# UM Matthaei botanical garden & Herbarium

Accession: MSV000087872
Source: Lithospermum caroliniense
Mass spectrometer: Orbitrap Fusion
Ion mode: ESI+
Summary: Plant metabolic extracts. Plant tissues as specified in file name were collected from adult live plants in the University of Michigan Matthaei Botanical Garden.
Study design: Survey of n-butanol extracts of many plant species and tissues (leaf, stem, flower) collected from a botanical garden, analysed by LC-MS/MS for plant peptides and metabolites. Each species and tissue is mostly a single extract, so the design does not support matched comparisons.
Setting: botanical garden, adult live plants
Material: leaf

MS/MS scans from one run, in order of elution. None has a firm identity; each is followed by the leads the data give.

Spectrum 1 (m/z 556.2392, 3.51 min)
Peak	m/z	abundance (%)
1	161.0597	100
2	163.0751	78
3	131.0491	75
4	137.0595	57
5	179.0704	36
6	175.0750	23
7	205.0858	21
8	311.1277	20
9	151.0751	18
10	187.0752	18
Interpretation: Tentatively COc1cc(C(OC2OC(CO)C(O)C(O)C2O)C(CO)Oc2ccc(C=CCO)cc2OC)ccc1O or a related isomer (C26H34O12, [M+NH4]+). Estimated probability 0.53.
Chance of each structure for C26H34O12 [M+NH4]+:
Citrusin A, COc1cc(C=CCO)ccc1OC(CO)C(O)c1ccc(OC2OC(CO)C(O)C(O)C2O)c(OC)c1: 0.30
COc1ccc(C(OC2OC(CO)C(O)C(O)C2O)C(CO)Oc2ccc(C=CCO)cc2OC)cc1O: 0.13
COc1cc(C(OC2OC(CO)C(O)C(O)C2O)C(CO)Oc2ccc(C=CCO)cc2OC)ccc1O: 0.11
COc1cc(C(O)C(CO)Oc2ccc(C=CCOC3OC(CO)C(O)C(O)C3O)cc2OC)ccc1O: 0.07
COc1cc(C(O)C(COC2OC(CO)C(O)C(O)C2O)Oc2ccc(C=CCO)cc2OC)ccc1O: 0.07
none of these: 0.32
Peak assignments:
205.0858: C12H13O3+
187.0752: C12H11O2+
179.0704: C10H11O3+
175.0750: C11H11O2+
163.0751: C10H11O2+
161.0597: C10H9O2+
151.0751: C9H11O2+
137.0595: C8H9O2+
131.0491: C9H7O+

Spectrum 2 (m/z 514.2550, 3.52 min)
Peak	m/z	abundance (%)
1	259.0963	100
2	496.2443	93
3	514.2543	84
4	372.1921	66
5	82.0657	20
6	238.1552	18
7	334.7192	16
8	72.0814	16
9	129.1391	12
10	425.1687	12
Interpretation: Neutral losses: H2O to 496.2443. Ranked ion formulas (unconfirmed): C27H36N3O7+ (57% of fragment height). The first would be C27H35N3O7 as [M+H]+. If C27H36N3O7+: peaks explained: 496.2443 C27H34N3O6+, 372.1921 C20H26N3O4+, 259.0963 C15H15O4+, 238.1552 C12H20N3O2+, 129.1391 C7H17N2+, 82.0657 C5H8N+, 72.0814 C4H10N+.

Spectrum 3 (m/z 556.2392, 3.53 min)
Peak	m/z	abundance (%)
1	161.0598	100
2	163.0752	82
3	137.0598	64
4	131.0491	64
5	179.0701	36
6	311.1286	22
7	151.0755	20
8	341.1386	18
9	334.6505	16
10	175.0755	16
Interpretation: Tentatively COc1cc(C(OC2OC(CO)C(O)C(O)C2O)C(CO)Oc2ccc(C=CCO)cc2OC)ccc1O or a related isomer (C26H34O12, [M+NH4]+). Estimated probability 0.53.
Chance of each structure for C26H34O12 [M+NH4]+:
Citrusin A, COc1cc(C=CCO)ccc1OC(CO)C(O)c1ccc(OC2OC(CO)C(O)C(O)C2O)c(OC)c1: 0.30
COc1ccc(C(OC2OC(CO)C(O)C(O)C2O)C(CO)Oc2ccc(C=CCO)cc2OC)cc1O: 0.13
COc1cc(C(OC2OC(CO)C(O)C(O)C2O)C(CO)Oc2ccc(C=CCO)cc2OC)ccc1O: 0.11
COc1cc(C(O)C(CO)Oc2ccc(C=CCOC3OC(CO)C(O)C(O)C3O)cc2OC)ccc1O: 0.07
COc1cc(C(O)C(COC2OC(CO)C(O)C(O)C2O)Oc2ccc(C=CCO)cc2OC)ccc1O: 0.07
none of these: 0.32
Peak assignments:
179.0701: C10H11O3+
175.0755: C11H11O2+
163.0752: C10H11O2+
161.0598: C10H9O2+
151.0755: C9H11O2+
137.0598: C8H9O2+
131.0491: C9H7O+

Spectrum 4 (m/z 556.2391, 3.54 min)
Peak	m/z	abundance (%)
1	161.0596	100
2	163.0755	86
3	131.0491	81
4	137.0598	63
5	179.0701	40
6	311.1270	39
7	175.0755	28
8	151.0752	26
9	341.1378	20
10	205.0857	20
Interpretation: Tentatively COc1cc(C(OC2OC(CO)C(O)C(O)C2O)C(CO)Oc2ccc(C=CCO)cc2OC)ccc1O or a related isomer (C26H34O12, [M+NH4]+). Estimated probability 0.53.
Chance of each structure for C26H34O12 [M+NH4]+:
Citrusin A, COc1cc(C=CCO)ccc1OC(CO)C(O)c1ccc(OC2OC(CO)C(O)C(O)C2O)c(OC)c1: 0.30
COc1ccc(C(OC2OC(CO)C(O)C(O)C2O)C(CO)Oc2ccc(C=CCO)cc2OC)cc1O: 0.13
COc1cc(C(OC2OC(CO)C(O)C(O)C2O)C(CO)Oc2ccc(C=CCO)cc2OC)ccc1O: 0.11
COc1cc(C(O)C(CO)Oc2ccc(C=CCOC3OC(CO)C(O)C(O)C3O)cc2OC)ccc1O: 0.07
COc1cc(C(O)C(COC2OC(CO)C(O)C(O)C2O)Oc2ccc(C=CCO)cc2OC)ccc1O: 0.07
none of these: 0.32
Peak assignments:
205.0857: C12H13O3+
179.0701: C10H11O3+
175.0755: C11H11O2+
163.0755: C10H11O2+
161.0596: C10H9O2+
151.0752: C9H11O2+
137.0598: C8H9O2+
131.0491: C9H7O+

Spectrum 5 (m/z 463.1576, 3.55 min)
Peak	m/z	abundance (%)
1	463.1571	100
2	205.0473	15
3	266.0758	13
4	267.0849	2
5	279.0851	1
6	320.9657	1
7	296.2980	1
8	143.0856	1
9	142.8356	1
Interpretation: [M+Na]+ of C21H28O10; best candidate, uncertain: COc1cc(C(O)C(CO)Oc2c(OC)cc(C(O)C(O)CO)cc2OC)ccc1O. Estimated probability 0.60.
Chance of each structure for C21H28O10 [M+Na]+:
COc1cc(C(O)C(CO)Oc2c(OC)cc(C(O)C(O)CO)cc2OC)ccc1O: 0.60
none of these: 0.40
Peak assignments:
463.1571: C21H28NaO10+ (precursor)
267.0849: C11H16NaO6+
266.0758: C11H15NaO6+•
205.0473: C9H10NaO4+
143.0856: C11H11+

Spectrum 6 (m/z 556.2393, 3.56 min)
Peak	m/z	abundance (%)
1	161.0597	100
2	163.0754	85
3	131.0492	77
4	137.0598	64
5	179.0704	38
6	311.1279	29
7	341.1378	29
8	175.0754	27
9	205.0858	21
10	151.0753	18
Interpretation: Tentatively COc1cc(C(OC2OC(CO)C(O)C(O)C2O)C(CO)Oc2ccc(C=CCO)cc2OC)ccc1O or a related isomer (C26H34O12, [M+NH4]+). Estimated probability 0.53.
Chance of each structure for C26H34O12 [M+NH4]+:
Citrusin A, COc1cc(C=CCO)ccc1OC(CO)C(O)c1ccc(OC2OC(CO)C(O)C(O)C2O)c(OC)c1: 0.30
COc1ccc(C(OC2OC(CO)C(O)C(O)C2O)C(CO)Oc2ccc(C=CCO)cc2OC)cc1O: 0.13
COc1cc(C(OC2OC(CO)C(O)C(O)C2O)C(CO)Oc2ccc(C=CCO)cc2OC)ccc1O: 0.11
COc1cc(C(O)C(CO)Oc2ccc(C=CCOC3OC(CO)C(O)C(O)C3O)cc2OC)ccc1O: 0.07
COc1cc(C(O)C(COC2OC(CO)C(O)C(O)C2O)Oc2ccc(C=CCO)cc2OC)ccc1O: 0.07
none of these: 0.32
Peak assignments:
205.0858: C12H13O3+
179.0704: C10H11O3+
175.0754: C11H11O2+
163.0754: C10H11O2+
161.0597: C10H9O2+
151.0753: C9H11O2+
137.0598: C8H9O2+
131.0492: C9H7O+

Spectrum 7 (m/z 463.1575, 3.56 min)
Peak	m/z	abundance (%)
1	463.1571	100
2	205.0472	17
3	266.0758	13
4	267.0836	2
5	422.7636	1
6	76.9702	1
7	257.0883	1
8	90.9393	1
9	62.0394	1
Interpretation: [M+Na]+ of C21H28O10; best candidate, uncertain: COc1cc(C(O)C(CO)Oc2c(OC)cc(C(O)C(O)CO)cc2OC)ccc1O. Estimated probability 0.60.
Chance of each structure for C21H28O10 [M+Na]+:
COc1cc(C(O)C(CO)Oc2c(OC)cc(C(O)C(O)CO)cc2OC)ccc1O: 0.60
none of these: 0.40
Peak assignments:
463.1571: C21H28NaO10+ (precursor)
267.0836: C11H16NaO6+
266.0758: C11H15NaO6+•
205.0472: C9H10NaO4+

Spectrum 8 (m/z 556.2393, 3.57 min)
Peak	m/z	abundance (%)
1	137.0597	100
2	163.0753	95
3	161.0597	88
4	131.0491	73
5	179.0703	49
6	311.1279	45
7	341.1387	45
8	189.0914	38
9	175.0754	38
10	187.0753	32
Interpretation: Tentatively COc1cc(C(OC2OC(CO)C(O)C(O)C2O)C(CO)Oc2ccc(C=CCO)cc2OC)ccc1O or a related isomer (C26H34O12, [M+NH4]+). Estimated probability 0.53.
Chance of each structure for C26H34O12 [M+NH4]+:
Citrusin A, COc1cc(C=CCO)ccc1OC(CO)C(O)c1ccc(OC2OC(CO)C(O)C(O)C2O)c(OC)c1: 0.30
COc1ccc(C(OC2OC(CO)C(O)C(O)C2O)C(CO)Oc2ccc(C=CCO)cc2OC)cc1O: 0.13
COc1cc(C(OC2OC(CO)C(O)C(O)C2O)C(CO)Oc2ccc(C=CCO)cc2OC)ccc1O: 0.11
COc1cc(C(O)C(CO)Oc2ccc(C=CCOC3OC(CO)C(O)C(O)C3O)cc2OC)ccc1O: 0.07
COc1cc(C(O)C(COC2OC(CO)C(O)C(O)C2O)Oc2ccc(C=CCO)cc2OC)ccc1O: 0.07
none of these: 0.32
Peak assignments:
189.0914: C12H13O2+
187.0753: C12H11O2+
179.0703: C10H11O3+
175.0754: C11H11O2+
163.0753: C10H11O2+
161.0597: C10H9O2+
137.0597: C8H9O2+
131.0491: C9H7O+

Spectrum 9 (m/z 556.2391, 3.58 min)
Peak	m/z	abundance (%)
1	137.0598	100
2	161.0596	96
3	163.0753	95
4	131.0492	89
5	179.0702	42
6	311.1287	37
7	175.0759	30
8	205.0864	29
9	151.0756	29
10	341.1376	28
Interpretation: Tentatively COc1cc(C(OC2OC(CO)C(O)C(O)C2O)C(CO)Oc2ccc(C=CCO)cc2OC)ccc1O or a related isomer (C26H34O12, [M+NH4]+). Estimated probability 0.53.
Chance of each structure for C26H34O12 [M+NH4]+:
Citrusin A, COc1cc(C=CCO)ccc1OC(CO)C(O)c1ccc(OC2OC(CO)C(O)C(O)C2O)c(OC)c1: 0.30
COc1ccc(C(OC2OC(CO)C(O)C(O)C2O)C(CO)Oc2ccc(C=CCO)cc2OC)cc1O: 0.13
COc1cc(C(OC2OC(CO)C(O)C(O)C2O)C(CO)Oc2ccc(C=CCO)cc2OC)ccc1O: 0.11
COc1cc(C(O)C(CO)Oc2ccc(C=CCOC3OC(CO)C(O)C(O)C3O)cc2OC)ccc1O: 0.07
COc1cc(C(O)C(COC2OC(CO)C(O)C(O)C2O)Oc2ccc(C=CCO)cc2OC)ccc1O: 0.07
none of these: 0.32
Peak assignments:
205.0864: C12H13O3+
179.0702: C10H11O3+
175.0759: C11H11O2+
163.0753: C10H11O2+
161.0596: C10H9O2+
151.0756: C9H11O2+
137.0598: C8H9O2+
131.0492: C9H7O+

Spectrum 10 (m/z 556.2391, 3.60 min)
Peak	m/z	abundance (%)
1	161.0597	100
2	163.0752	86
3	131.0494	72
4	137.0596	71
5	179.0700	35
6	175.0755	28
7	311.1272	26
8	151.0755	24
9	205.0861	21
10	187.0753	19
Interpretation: Tentatively COc1cc(C(OC2OC(CO)C(O)C(O)C2O)C(CO)Oc2ccc(C=CCO)cc2OC)ccc1O or a related isomer (C26H34O12, [M+NH4]+). Estimated probability 0.53.
Chance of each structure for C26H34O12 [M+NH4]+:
Citrusin A, COc1cc(C=CCO)ccc1OC(CO)C(O)c1ccc(OC2OC(CO)C(O)C(O)C2O)c(OC)c1: 0.30
COc1ccc(C(OC2OC(CO)C(O)C(O)C2O)C(CO)Oc2ccc(C=CCO)cc2OC)cc1O: 0.13
COc1cc(C(OC2OC(CO)C(O)C(O)C2O)C(CO)Oc2ccc(C=CCO)cc2OC)ccc1O: 0.11
COc1cc(C(O)C(CO)Oc2ccc(C=CCOC3OC(CO)C(O)C(O)C3O)cc2OC)ccc1O: 0.07
COc1cc(C(O)C(COC2OC(CO)C(O)C(O)C2O)Oc2ccc(C=CCO)cc2OC)ccc1O: 0.07
none of these: 0.32
Peak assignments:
205.0861: C12H13O3+
187.0753: C12H11O2+
179.0700: C10H11O3+
175.0755: C11H11O2+
163.0752: C10H11O2+
161.0597: C10H9O2+
151.0755: C9H11O2+
137.0596: C8H9O2+
131.0494: C9H7O+

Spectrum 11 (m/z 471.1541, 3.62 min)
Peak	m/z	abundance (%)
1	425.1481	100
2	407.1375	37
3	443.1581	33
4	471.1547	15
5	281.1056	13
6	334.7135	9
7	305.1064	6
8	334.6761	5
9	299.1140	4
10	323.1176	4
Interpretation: Ion C19H27N4O8S+, likely [M+H]+ of C19H26N4O8S; structure open. Class: Carboxylic acids and derivatives. A better scan would help confirm this. Estimated probability 0.90.
Chance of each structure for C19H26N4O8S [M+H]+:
NC(CCC(=O)NC(CSC(=O)NCCc1ccc(O)cc1)C(=O)NCC(=O)O)C(=O)O (in silico): 0.13
none of these: 0.87
Peak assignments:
471.1547: C19H27N4O8S+ (precursor)
425.1481: C18H25N4O6S+ loss of CH2O2
407.1375: C18H23N4O5S+ loss of CH2O2 + H2O
323.1176: C14H19N4O3S+
305.1064: C14H17N4O2S+
299.1140: C15H15N4O3+
281.1056: C11H21O6S+

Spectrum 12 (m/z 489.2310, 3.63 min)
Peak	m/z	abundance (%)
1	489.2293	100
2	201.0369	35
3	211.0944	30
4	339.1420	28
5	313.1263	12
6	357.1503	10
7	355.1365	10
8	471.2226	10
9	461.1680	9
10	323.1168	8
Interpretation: Ion C21H38NaO11+, likely [M+Na]+ of C21H38O11; structure open. A better scan would help confirm this. Estimated probability 0.81.
Peak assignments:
489.2293: C21H38NaO11+ (precursor)
355.1365: C15H24NaO8+
339.1420: C15H24NaO7+
313.1263: C13H22NaO7+
211.0944: C9H16NaO4+
201.0369: C6H10NaO6+

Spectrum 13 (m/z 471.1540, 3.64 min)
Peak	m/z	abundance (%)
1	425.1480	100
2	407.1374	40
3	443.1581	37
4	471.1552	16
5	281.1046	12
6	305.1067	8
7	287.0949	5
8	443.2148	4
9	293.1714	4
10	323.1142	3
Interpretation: Ion C19H27N4O8S+, likely [M+H]+ of C19H26N4O8S; structure open. Class: Carboxylic acids and derivatives. A better scan would help confirm this. Estimated probability 0.90.
Chance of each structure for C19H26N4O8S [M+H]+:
NC(CCC(=O)NC(CSC(=O)NCCc1ccc(O)cc1)C(=O)NCC(=O)O)C(=O)O (in silico): 0.13
none of these: 0.87
Peak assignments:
471.1552: C19H27N4O8S+ (precursor)
425.1480: C18H25N4O6S+ loss of CH2O2
407.1374: C18H23N4O5S+ loss of CH2O2 + H2O
305.1067: C14H17N4O2S+
287.0949: C13H19O5S+

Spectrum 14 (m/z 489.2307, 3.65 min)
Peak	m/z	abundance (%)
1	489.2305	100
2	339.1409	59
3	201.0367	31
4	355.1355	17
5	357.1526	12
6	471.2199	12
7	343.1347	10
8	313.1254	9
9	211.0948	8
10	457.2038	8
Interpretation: Ion C21H38NaO11+, likely [M+Na]+ of C21H38O11; structure open. A better scan would help confirm this. Estimated probability 0.81.
Peak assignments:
489.2305: C21H38NaO11+ (precursor)
471.2199: C21H36NaO10+ loss of H2O
457.2038: C20H34NaO10+ loss of CH4O
357.1526: C15H26NaO8+
355.1355: C15H24NaO8+
339.1409: C15H24NaO7+
313.1254: C13H22NaO7+
211.0948: C9H16NaO4+
201.0367: C6H10NaO6+

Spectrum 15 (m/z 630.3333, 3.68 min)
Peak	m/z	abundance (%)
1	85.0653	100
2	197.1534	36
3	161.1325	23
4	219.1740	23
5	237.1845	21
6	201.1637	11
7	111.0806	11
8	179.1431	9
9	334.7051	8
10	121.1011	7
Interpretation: Low-mass fragments fit 161.1325 C12H17+, 121.1011 C9H13+, 111.0806 C7H11O+.

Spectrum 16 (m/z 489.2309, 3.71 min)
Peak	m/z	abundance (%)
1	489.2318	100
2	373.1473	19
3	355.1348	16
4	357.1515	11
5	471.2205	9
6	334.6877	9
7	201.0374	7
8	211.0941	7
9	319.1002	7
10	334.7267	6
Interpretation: Ion C21H38NaO11+, likely [M+Na]+ of C21H38O11; structure open. A better scan would help confirm this. Estimated probability 0.81.
Peak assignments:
489.2318: C21H38NaO11+ (precursor)
471.2205: C21H36NaO10+ loss of H2O
373.1473: C15H26NaO9+
357.1515: C15H26NaO8+
319.1002: C11H20NaO9+
211.0941: C9H16NaO4+
201.0374: C6H10NaO6+

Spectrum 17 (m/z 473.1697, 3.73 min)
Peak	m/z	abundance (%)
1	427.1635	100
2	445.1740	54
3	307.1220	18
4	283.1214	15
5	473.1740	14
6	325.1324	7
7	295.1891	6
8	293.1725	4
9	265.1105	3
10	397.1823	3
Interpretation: Neutral losses: CO to 445.1740, CH2O2 to 427.1635. Ranked ion formulas (unconfirmed): C19H29N4O8S+ (79% of fragment height).

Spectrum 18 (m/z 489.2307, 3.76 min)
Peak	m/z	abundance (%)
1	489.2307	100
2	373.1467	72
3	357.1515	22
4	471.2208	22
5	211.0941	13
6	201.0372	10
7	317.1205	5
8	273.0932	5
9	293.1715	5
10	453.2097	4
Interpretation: Ion C21H38NaO11+, likely [M+Na]+ of C21H38O11; structure open. Estimated probability 0.84.
Peak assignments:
489.2307: C21H38NaO11+ (precursor)
471.2208: C21H36NaO10+ loss of H2O
373.1467: C15H26NaO9+
357.1515: C15H26NaO8+
317.1205: C12H22NaO8+
293.1715: C15H26NaO4+
211.0941: C9H16NaO4+
201.0372: C6H10NaO6+

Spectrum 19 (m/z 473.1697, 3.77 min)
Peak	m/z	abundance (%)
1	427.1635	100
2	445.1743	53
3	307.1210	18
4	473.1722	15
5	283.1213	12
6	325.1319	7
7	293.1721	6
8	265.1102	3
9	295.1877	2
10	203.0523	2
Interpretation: Neutral losses: CO to 445.1743, CH2O2 to 427.1635. Ranked ion formulas (unconfirmed): C19H29N4O8S+ (81% of fragment height).

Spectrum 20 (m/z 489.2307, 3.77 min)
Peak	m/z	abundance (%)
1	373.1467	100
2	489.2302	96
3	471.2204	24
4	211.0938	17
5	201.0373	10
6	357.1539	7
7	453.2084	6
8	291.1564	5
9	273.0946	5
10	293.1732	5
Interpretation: Ion C21H38NaO11+, likely [M+Na]+ of C21H38O11; structure open. Estimated probability 0.86.
Peak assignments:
489.2302: C21H38NaO11+ (precursor)
471.2204: C21H36NaO10+ loss of H2O
373.1467: C15H26NaO9+
293.1732: C15H26NaO4+
291.1564: C15H24NaO4+
273.0946: C10H18NaO7+
211.0938: C9H16NaO4+
201.0373: C6H10NaO6+

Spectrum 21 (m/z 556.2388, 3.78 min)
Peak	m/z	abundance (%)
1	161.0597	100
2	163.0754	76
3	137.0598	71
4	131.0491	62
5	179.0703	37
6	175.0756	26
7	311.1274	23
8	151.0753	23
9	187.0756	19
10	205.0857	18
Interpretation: Tentatively COc1cc(C(OC2OC(CO)C(O)C(O)C2O)C(CO)Oc2ccc(C=CCO)cc2OC)ccc1O or a related isomer (C26H34O12, [M+NH4]+). Estimated probability 0.53.
Chance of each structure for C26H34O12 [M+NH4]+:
Citrusin A, COc1cc(C=CCO)ccc1OC(CO)C(O)c1ccc(OC2OC(CO)C(O)C(O)C2O)c(OC)c1: 0.30
COc1ccc(C(OC2OC(CO)C(O)C(O)C2O)C(CO)Oc2ccc(C=CCO)cc2OC)cc1O: 0.13
COc1cc(C(OC2OC(CO)C(O)C(O)C2O)C(CO)Oc2ccc(C=CCO)cc2OC)ccc1O: 0.11
COc1cc(C(O)C(CO)Oc2ccc(C=CCOC3OC(CO)C(O)C(O)C3O)cc2OC)ccc1O: 0.07
COc1cc(C(O)C(COC2OC(CO)C(O)C(O)C2O)Oc2ccc(C=CCO)cc2OC)ccc1O: 0.07
none of these: 0.32
Peak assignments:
205.0857: C12H13O3+
187.0756: C12H11O2+
179.0703: C10H11O3+
175.0756: C11H11O2+
163.0754: C10H11O2+
161.0597: C10H9O2+
151.0753: C9H11O2+
137.0598: C8H9O2+
131.0491: C9H7O+

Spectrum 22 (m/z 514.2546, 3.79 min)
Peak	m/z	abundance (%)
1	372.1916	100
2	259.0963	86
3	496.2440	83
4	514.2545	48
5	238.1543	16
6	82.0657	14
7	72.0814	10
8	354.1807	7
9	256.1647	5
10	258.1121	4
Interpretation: Ion formula probably C27H36N3O7+. Estimated probability 0.68.
Peak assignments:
514.2545: C27H36N3O7+ (precursor)
496.2440: C27H34N3O6+ loss of H2O
372.1916: C20H26N3O4+
354.1807: C20H24N3O3+
259.0963: C15H15O4+
258.1121: C15H16NO3+
256.1647: C12H22N3O3+
238.1543: C12H20N3O2+
82.0657: C5H8N+
72.0814: C4H10N+

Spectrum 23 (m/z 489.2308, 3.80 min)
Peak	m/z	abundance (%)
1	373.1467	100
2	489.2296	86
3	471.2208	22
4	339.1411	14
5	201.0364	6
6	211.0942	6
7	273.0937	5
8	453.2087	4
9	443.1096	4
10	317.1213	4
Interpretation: Ion C21H38NaO11+, likely [M+Na]+ of C21H38O11; structure open. Estimated probability 0.86.
Peak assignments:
489.2296: C21H38NaO11+ (precursor)
471.2208: C21H36NaO10+ loss of H2O
373.1467: C15H26NaO9+
339.1411: C15H24NaO7+
317.1213: C12H22NaO8+
273.0937: C10H18NaO7+
211.0942: C9H16NaO4+
201.0364: C6H10NaO6+

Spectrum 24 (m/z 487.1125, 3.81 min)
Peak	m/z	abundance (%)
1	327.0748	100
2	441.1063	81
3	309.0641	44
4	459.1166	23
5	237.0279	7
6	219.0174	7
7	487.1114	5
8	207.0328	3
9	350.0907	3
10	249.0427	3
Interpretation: Reads as metal adduct ion. Estimated probability 0.55.

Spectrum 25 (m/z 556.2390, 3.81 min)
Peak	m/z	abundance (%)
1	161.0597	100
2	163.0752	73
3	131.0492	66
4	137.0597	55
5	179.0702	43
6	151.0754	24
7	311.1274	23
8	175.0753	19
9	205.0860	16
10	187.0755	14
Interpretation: Tentatively COc1cc(C(OC2OC(CO)C(O)C(O)C2O)C(CO)Oc2ccc(C=CCO)cc2OC)ccc1O or a related isomer (C26H34O12, [M+NH4]+). Estimated probability 0.53.
Chance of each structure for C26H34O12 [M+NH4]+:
Citrusin A, COc1cc(C=CCO)ccc1OC(CO)C(O)c1ccc(OC2OC(CO)C(O)C(O)C2O)c(OC)c1: 0.30
COc1ccc(C(OC2OC(CO)C(O)C(O)C2O)C(CO)Oc2ccc(C=CCO)cc2OC)cc1O: 0.13
COc1cc(C(OC2OC(CO)C(O)C(O)C2O)C(CO)Oc2ccc(C=CCO)cc2OC)ccc1O: 0.11
COc1cc(C(O)C(CO)Oc2ccc(C=CCOC3OC(CO)C(O)C(O)C3O)cc2OC)ccc1O: 0.07
COc1cc(C(O)C(COC2OC(CO)C(O)C(O)C2O)Oc2ccc(C=CCO)cc2OC)ccc1O: 0.07
none of these: 0.32
Peak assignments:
205.0860: C12H13O3+
187.0755: C12H11O2+
179.0702: C10H11O3+
175.0753: C11H11O2+
163.0752: C10H11O2+
161.0597: C10H9O2+
151.0754: C9H11O2+
137.0597: C8H9O2+
131.0492: C9H7O+

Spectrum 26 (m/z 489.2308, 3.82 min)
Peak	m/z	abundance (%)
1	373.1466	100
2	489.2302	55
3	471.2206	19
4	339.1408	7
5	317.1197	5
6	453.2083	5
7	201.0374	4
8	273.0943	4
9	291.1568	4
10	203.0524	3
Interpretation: Ion C21H38NaO11+, likely [M+Na]+ of C21H38O11; structure open. Estimated probability 0.86.
Peak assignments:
489.2302: C21H38NaO11+ (precursor)
471.2206: C21H36NaO10+ loss of H2O
373.1466: C15H26NaO9+
339.1408: C15H24NaO7+
273.0943: C10H18NaO7+
201.0374: C6H10NaO6+

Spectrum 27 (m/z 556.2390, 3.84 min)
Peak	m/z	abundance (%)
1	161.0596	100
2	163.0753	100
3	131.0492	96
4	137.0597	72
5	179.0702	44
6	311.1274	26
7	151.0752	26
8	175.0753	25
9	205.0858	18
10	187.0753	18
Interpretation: Tentatively COc1cc(C(OC2OC(CO)C(O)C(O)C2O)C(CO)Oc2ccc(C=CCO)cc2OC)ccc1O or a related isomer (C26H34O12, [M+NH4]+). Estimated probability 0.53.
Chance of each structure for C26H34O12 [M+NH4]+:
Citrusin A, COc1cc(C=CCO)ccc1OC(CO)C(O)c1ccc(OC2OC(CO)C(O)C(O)C2O)c(OC)c1: 0.30
COc1ccc(C(OC2OC(CO)C(O)C(O)C2O)C(CO)Oc2ccc(C=CCO)cc2OC)cc1O: 0.13
COc1cc(C(OC2OC(CO)C(O)C(O)C2O)C(CO)Oc2ccc(C=CCO)cc2OC)ccc1O: 0.11
COc1cc(C(O)C(CO)Oc2ccc(C=CCOC3OC(CO)C(O)C(O)C3O)cc2OC)ccc1O: 0.07
COc1cc(C(O)C(COC2OC(CO)C(O)C(O)C2O)Oc2ccc(C=CCO)cc2OC)ccc1O: 0.07
none of these: 0.32
Peak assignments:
205.0858: C12H13O3+
187.0753: C12H11O2+
179.0702: C10H11O3+
175.0753: C11H11O2+
163.0753: C10H11O2+
161.0596: C10H9O2+
151.0752: C9H11O2+
137.0597: C8H9O2+
131.0492: C9H7O+

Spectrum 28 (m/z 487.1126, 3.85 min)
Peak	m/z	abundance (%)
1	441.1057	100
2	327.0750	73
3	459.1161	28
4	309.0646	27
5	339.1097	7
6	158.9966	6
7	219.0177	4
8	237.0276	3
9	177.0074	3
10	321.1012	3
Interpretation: Reads as metal adduct ion. Estimated probability 0.55.

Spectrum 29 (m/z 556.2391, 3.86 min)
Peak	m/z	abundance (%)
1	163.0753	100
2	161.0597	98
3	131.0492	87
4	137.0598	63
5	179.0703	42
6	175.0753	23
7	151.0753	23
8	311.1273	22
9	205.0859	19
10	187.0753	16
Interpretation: Tentatively COc1cc(C(OC2OC(CO)C(O)C(O)C2O)C(CO)Oc2ccc(C=CCO)cc2OC)ccc1O or a related isomer (C26H34O12, [M+NH4]+). Estimated probability 0.53.
Chance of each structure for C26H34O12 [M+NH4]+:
Citrusin A, COc1cc(C=CCO)ccc1OC(CO)C(O)c1ccc(OC2OC(CO)C(O)C(O)C2O)c(OC)c1: 0.30
COc1ccc(C(OC2OC(CO)C(O)C(O)C2O)C(CO)Oc2ccc(C=CCO)cc2OC)cc1O: 0.13
COc1cc(C(OC2OC(CO)C(O)C(O)C2O)C(CO)Oc2ccc(C=CCO)cc2OC)ccc1O: 0.11
COc1cc(C(O)C(CO)Oc2ccc(C=CCOC3OC(CO)C(O)C(O)C3O)cc2OC)ccc1O: 0.07
COc1cc(C(O)C(COC2OC(CO)C(O)C(O)C2O)Oc2ccc(C=CCO)cc2OC)ccc1O: 0.07
none of these: 0.32
Peak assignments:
205.0859: C12H13O3+
187.0753: C12H11O2+
179.0703: C10H11O3+
175.0753: C11H11O2+
163.0753: C10H11O2+
161.0597: C10H9O2+
151.0753: C9H11O2+
137.0598: C8H9O2+
131.0492: C9H7O+

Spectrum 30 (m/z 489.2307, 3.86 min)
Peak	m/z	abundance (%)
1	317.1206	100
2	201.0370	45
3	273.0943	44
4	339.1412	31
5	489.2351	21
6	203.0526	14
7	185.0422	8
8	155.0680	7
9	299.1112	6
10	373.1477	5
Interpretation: Ion C21H38NaO11+, likely [M+Na]+ of C21H38O11; structure open. A better scan would help confirm this. Estimated probability 0.81.
Peak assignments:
489.2351: C21H38NaO11+ (precursor)
373.1477: C15H26NaO9+
339.1412: C15H24NaO7+
317.1206: C12H22NaO8+
273.0943: C10H18NaO7+
203.0526: C6H12NaO6+
201.0370: C6H10NaO6+
185.0422: C6H10NaO5+
155.0680: C6H12NaO3+
